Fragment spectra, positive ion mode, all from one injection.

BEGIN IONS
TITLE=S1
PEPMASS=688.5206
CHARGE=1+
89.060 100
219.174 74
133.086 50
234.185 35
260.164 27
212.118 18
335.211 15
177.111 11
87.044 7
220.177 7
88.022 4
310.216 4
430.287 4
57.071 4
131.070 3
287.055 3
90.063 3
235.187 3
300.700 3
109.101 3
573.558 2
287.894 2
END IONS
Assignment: Ion formula probably C34H74NO12+. (p = 0.75). RT 1914 s.
Annotated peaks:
- 87.044 = C4H7O2+
- 89.060 = C4H9O2+
- 133.086 = C6H13O3+
- 177.111 = C8H17O4+
- 219.174 = C15H23O+
- 234.185 = C15H24NO+
- 260.164 = C16H22NO2+

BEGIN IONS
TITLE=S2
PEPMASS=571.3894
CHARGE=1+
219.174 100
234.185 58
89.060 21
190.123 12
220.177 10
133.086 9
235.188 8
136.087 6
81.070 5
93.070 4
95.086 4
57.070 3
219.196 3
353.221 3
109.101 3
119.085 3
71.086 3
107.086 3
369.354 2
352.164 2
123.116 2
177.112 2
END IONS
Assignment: Small ions: 133.086 C6H13O3+, 89.060 C4H9O2+. Often a marker: 89.060 (polyethylene glycol unit); isomers are possible. RT 1913 s.

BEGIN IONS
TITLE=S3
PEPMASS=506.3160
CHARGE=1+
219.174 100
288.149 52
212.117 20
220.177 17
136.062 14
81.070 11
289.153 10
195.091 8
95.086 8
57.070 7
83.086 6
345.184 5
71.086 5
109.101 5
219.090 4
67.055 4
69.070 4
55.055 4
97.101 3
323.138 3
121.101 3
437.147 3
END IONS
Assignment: Small ions: 136.062 C5H6N5+, 95.086 C7H11+, 83.086 C6H11+, 81.070 C6H9+, 71.086 C5H11+. RT 1914 s.

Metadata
Organism: Nelumbo nucifera
MS platform: Q Exactive
Study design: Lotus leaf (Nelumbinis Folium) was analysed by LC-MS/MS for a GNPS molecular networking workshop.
Run details: method: Q Exactive; material: leaf
Study: Workshop molecular network
Accession: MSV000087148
